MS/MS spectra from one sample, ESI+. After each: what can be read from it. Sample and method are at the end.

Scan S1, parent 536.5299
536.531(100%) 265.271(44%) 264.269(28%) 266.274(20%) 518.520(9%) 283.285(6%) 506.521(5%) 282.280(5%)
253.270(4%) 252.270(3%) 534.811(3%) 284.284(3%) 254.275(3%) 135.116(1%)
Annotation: Neutral losses: H2O to 518.520, CH2O to 506.521. Formula: undetermined. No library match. tR 432 s.

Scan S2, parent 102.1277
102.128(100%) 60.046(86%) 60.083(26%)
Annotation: Tentative composition C6H16N+. tR 465 s.

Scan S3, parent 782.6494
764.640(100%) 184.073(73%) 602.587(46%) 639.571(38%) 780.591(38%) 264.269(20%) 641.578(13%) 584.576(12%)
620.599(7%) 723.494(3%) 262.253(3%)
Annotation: Neutral losses: H2O to 764.640, C6H12O6 to 602.587. Formula: undetermined. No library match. tR 449 s.

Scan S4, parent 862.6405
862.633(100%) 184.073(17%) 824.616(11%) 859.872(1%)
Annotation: A weak lead: PC 42:6, C50H88NO8P, [M+H]+. This scan alone may not settle the call. (p = 0.58). tR 432 s.
Peaks:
  184.073 C5H15NO4P+
  824.616 C47H87NO8P+
  862.633 C50H89NO8P+ (precursor)

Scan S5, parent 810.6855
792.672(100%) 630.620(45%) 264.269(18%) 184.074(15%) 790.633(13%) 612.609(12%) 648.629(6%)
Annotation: A weak lead: HexCer 42:2;O2, C48H91NO8, [M+H]+. (p = 0.55). tR 477 s.
Peaks:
  264.269 C18H34N+
  612.609 C42H78NO+
  630.620 C42H80NO2+
  648.629 C42H82NO3+
  792.672 C48H90NO7+

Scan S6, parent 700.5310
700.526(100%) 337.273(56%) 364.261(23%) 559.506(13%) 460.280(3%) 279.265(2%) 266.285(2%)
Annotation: A weak lead: PE O-34:3, C39H74NO7P, [M+H]+. (p = 0.58). tR 407 s.
Peaks:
  337.273 C21H37O3+
  460.280 C23H43NO6P+
  559.506 C37H67O3+
  700.526 C39H75NO7P+ (precursor)

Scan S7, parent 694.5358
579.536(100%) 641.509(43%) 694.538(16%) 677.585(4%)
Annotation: Composition C37H77NO8P+; not identified further. This scan alone may not settle the call. tR 466 s.

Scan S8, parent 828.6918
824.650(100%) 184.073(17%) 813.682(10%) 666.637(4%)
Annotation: Tentative composition C48H94NO9+. Some main peaks are unassigned, so the spectrum may be mixed. tR 467 s.

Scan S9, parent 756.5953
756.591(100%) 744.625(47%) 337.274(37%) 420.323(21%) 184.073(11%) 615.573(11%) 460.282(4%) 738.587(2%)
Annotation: Composition C43H83NO7P+; not identified further. Likely class: Glycerophospholipids. (p = 0.99). tR 477 s.
Peaks:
  184.073 C5H15NO4P+
  337.274 C21H37O3+
  420.323 C22H47NO4P+
  460.282 C23H43NO6P+
  615.573 C41H75O3+
  756.591 C43H83NO7P+ (precursor)

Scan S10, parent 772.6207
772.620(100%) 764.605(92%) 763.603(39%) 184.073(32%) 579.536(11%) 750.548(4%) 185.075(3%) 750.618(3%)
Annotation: Composition C44H87NO7P+; not identified further. tR 464 s.

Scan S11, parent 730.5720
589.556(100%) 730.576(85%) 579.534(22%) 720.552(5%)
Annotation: Tentative composition C41H81NO7P+. Likely class: Glycerophospholipids. (p = 0.81). tR 448 s.
Peaks:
  579.534 C37H71O4+
  589.556 C39H73O3+
  730.576 C41H81NO7P+ (precursor)

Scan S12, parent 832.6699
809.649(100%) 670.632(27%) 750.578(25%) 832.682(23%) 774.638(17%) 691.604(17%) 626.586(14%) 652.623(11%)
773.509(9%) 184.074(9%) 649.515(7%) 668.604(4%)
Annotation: Tentative composition C48H91NNaO8+. This ion alone may not settle the call. (p = 0.76). tR 469 s.
Peaks:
  652.623 C41H82NO4+
  670.632 C41H84NO5+

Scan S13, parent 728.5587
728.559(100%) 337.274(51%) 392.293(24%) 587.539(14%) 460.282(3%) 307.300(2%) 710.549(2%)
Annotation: A weak lead: PE O-36:3, C41H78NO7P, [M+H]+. (p = 0.52). tR 445 s.
Peaks:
  307.300 C21H39O+
  337.274 C21H37O3+
  460.282 C23H43NO6P+
  587.539 C39H71O3+
  728.559 C41H79NO7P+ (precursor)

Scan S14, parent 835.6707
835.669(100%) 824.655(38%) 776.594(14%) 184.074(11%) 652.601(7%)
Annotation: Composition C47H93N2NaO6P+; not identified further. tR 478 s.

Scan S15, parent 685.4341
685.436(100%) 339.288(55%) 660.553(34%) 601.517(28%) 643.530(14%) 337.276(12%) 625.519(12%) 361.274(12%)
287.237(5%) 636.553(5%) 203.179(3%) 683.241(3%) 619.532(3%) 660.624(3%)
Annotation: Tentative composition C42H63NaO4P+. This scan alone may not settle the call. tR 463 s.

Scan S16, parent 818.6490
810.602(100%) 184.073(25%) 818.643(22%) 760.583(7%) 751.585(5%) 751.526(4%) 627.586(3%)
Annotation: Tentative composition C47H89NNaO8+. This ion alone may not settle the call. Some main peaks are unassigned, so the spectrum may be mixed. tR 465 s.

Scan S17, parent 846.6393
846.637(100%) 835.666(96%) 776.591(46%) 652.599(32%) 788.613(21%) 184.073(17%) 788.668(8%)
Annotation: Tentative composition C48H90NNaO7P+. Likely class: Glycerophospholipids. (p = 0.82). tR 467 s.

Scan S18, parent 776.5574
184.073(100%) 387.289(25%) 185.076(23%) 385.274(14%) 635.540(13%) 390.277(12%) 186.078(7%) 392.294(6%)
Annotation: Tentative composition C45H79NO7P+. Likely class: Glycerophospholipids. (p = 0.64). tR 427 s.
Peaks:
  184.073 C5H15NO4P+
  387.289 C25H39O3+
  635.540 C43H71O3+

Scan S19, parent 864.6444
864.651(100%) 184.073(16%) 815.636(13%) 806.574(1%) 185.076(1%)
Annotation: Likely the lipid PC 42:5 (C50H90NO8P, [M+H]+). (p = 0.81). tR 457 s.
Peaks:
  184.073 C5H15NO4P+
  806.574 C46H81NO8P+
  864.651 C50H91NO8P+ (precursor)

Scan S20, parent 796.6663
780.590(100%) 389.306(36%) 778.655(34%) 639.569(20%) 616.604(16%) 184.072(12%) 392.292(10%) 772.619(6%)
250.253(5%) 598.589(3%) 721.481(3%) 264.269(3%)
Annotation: Tentative composition C47H90NO8+. This scan alone may not settle the call. tR 464 s.

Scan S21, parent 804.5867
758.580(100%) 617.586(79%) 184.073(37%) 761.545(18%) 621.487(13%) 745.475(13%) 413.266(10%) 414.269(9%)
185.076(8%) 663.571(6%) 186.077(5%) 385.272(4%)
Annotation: Tentative composition C47H83NO7P+. This scan alone may not settle the call. (p = 0.72). tR 482 s.
Peaks:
  184.073 C5H15NO4P+
  617.586 C41H77O3+
  663.571 C45H75O3+
  758.580 C46H81NO5P+
  761.545 C45H78O7P+

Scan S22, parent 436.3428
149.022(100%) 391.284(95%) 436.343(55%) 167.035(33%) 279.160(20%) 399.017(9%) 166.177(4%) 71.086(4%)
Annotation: Ion C26H46NO4+, likely [M+NH4]+ of C26H42O4; structure open. Likely class: Benzene and substituted derivatives. (p = 0.94). tR 460 s.
Peaks:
  167.035 C8H7O4+
  279.160 C16H23O4+
  391.284 C24H39O4+
  436.343 C26H46NO4+ (precursor)

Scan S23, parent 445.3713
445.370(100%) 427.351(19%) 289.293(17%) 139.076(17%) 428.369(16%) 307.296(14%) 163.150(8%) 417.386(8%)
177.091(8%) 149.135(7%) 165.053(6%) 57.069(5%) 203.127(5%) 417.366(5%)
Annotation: Composition C29H49O3+; not identified further. This scan alone may not settle the call. tR 481 s.

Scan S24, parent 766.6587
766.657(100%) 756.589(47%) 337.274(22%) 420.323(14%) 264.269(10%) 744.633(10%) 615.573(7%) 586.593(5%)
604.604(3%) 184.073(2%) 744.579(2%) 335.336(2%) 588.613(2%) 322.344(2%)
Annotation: Tentative composition C46H88NO7+. tR 477 s.

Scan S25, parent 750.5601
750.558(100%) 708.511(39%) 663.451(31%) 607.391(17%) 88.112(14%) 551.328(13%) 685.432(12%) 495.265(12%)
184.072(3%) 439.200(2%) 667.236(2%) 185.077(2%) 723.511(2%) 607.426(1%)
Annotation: Neutral losses: C3H6 to 708.511. Small ions: 88.112 C5H14N+. Formula: undetermined. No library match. tR 464 s.

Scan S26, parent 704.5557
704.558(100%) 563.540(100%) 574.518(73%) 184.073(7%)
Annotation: Tentative composition C39H79NO7P+. (p = 0.72). tR 435 s.
Peaks:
  184.073 C5H15NO4P+
  563.540 C37H71O3+
  574.518 C37H68NO3+
  704.558 C39H79NO7P+ (precursor)

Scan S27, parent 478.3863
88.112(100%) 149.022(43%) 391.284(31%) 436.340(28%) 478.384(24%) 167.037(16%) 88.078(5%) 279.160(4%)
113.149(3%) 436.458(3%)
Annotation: Tentative composition C29H52NO4+. (p = 0.83). tR 461 s.
Peaks:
  88.112 C5H14N+
  279.160 C16H23O4+
  391.284 C24H39O4+
  436.340 C26H46NO4+
  478.384 C29H52NO4+ (precursor)

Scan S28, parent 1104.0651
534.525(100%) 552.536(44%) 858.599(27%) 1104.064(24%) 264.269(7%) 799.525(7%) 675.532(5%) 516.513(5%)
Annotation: Tentative composition C70H139N2O6+. Some main peaks are unassigned, so the spectrum may be mixed. tR 434 s.

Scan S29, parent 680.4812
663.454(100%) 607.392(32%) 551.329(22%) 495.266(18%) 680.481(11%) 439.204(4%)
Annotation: [M+NH4]+ of C42H63O4P, probably Tris(2,4-di-tert-butylphenyl)phosphate, CC(C)(C)c1ccc(OP(=O)(Oc2ccc(C(C)(C)C)cc2C(C)(C)C)Oc2ccc(C(C)(C)C)cc2C(C)(C)C)c(C(C)(C)C)c1. Likely class: Organic phosphoric acids and derivatives. (p = 0.73). tR 461 s.
Peaks:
  495.266 C30H40O4P+
  551.329 C34H48O4P+
  607.392 C38H56O4P+
  663.454 C42H64O4P+
  680.481 C42H67NO4P+ (precursor)
Possible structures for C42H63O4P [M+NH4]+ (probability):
  Tris(2,4-di-tert-butylphenyl)phosphate, CC(C)(C)c1ccc(OP(=O)(Oc2ccc(C(C)(C)C)cc2C(C)(C)C)Oc2ccc(C(C)(C)C)cc2C(C)(C)C)c(C(C)(C)C)c1: 0.73
  tris(3,5-ditert-butylphenyl) phosphate, CC(C)(C)c1cc(OP(=O)(Oc2cc(C(C)(C)C)cc(C(C)(C)C)c2)Oc2cc(C(C)(C)C)cc(C(C)(C)C)c2)cc(C(C)(C)C)c1: 0.04
  not listed: 0.23

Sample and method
Sample origin: Mus musculus
Preparation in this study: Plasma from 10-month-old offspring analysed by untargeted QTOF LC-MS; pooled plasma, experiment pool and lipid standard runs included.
Sample: treatment: maternal control diet plus BPA; material: plasma; time: 10 months
Data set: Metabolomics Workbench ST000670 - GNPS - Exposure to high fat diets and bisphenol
